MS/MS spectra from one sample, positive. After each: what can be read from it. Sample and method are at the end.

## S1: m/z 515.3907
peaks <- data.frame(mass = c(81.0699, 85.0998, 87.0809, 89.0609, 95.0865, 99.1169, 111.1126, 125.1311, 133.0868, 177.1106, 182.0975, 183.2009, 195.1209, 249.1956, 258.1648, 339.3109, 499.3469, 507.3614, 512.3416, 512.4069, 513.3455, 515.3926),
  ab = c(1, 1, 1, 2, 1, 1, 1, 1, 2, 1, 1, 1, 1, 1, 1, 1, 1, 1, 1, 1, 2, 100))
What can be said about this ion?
Best ion formula, uncertain: C27H56NaO7+. This scan alone may not settle the call. RT = 7.2 min

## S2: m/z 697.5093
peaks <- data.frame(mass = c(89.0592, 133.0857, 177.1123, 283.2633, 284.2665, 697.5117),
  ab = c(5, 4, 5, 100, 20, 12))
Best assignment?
[M+H]+ of C36H72O12; a weak lead is CCCCCCCCCCCCCCCC(=O)OCCOCCOCCOCCOCCOCCOCCOCCOCCOCCO or something close to it. Likely class: Fatty Acyls. Confidence 0.63. RT = 7.3 min.
Peak formulas, by exact mass: 697.5117 C36H73O12+ precursor; 283.2633 C18H35O2+; 177.1123 C8H17O4+; 133.0857 C6H13O3+; 89.0592 C4H9O2+
Chance of each structure for C36H72O12 [M+H]+: CCCCCCCCCCCCCCCC(=O)OCCOCCOCCOCCOCCOCCOCCOCCOCCOCCO: 0.63; other: 0.37

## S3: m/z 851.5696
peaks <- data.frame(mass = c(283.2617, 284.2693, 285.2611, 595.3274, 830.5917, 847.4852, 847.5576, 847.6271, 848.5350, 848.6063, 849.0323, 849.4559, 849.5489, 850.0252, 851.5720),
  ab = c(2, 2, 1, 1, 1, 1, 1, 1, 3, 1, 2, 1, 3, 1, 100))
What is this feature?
Best ion formula, uncertain: C42H84NaO15+. Another ion of the same compound would help confirm this. RT = 7.3 min

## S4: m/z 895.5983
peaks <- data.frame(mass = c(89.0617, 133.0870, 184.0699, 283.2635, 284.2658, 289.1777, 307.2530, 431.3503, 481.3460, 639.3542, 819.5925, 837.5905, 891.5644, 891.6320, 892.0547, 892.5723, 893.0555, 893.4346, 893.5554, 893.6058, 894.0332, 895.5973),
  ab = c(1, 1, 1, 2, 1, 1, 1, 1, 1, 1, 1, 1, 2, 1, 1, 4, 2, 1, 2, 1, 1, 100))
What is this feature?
Best ion formula, uncertain: C44H88NaO16+. Another ion of the same compound would help confirm this. RT = 7.2 min

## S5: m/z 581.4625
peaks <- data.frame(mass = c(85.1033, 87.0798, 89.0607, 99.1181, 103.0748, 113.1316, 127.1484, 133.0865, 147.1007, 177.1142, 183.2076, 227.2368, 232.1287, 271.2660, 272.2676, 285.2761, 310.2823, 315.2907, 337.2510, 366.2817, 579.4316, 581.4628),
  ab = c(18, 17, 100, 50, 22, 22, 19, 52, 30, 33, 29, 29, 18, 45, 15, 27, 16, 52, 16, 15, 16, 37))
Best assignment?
Best ion formula, uncertain: C31H65O9+. This scan alone may not settle the call. RT = 7.2 min

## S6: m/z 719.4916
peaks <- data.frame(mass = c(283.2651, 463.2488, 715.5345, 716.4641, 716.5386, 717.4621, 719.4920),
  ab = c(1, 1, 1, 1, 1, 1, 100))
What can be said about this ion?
[M+Na]+ of C36H72O12; a weak lead is CCCCCCCCCCCCCCCC(=O)OCCOCCOCCOCCOCCOCCOCCOCCOCCOCCO or something close to it. RT = 7.3 min

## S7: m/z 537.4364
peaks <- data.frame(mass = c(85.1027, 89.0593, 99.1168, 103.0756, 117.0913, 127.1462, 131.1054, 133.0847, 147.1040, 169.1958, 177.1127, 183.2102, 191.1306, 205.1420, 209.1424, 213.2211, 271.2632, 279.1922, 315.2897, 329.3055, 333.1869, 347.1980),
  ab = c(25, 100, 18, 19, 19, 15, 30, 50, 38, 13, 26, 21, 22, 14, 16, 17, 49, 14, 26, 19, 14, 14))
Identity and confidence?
Best ion formula, uncertain: C29H61O8+. Another ion of the same compound would help confirm this. Confidence 0.73. RT = 7.2 min.
Peak formulas, by exact mass: 329.3055 C20H41O3+; 315.2897 C19H39O3+; 271.2632 C17H35O2+; 213.2211 C14H29O+; 183.2102 C13H27+; 117.0913 C6H13O2+; 103.0756 C5H11O2+; 99.1168 C7H15+

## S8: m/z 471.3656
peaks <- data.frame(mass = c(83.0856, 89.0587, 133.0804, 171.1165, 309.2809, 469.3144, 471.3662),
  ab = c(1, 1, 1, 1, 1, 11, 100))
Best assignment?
Best ion formula, uncertain: C27H51O6+. This scan alone may not settle the call. RT = 7.3 min
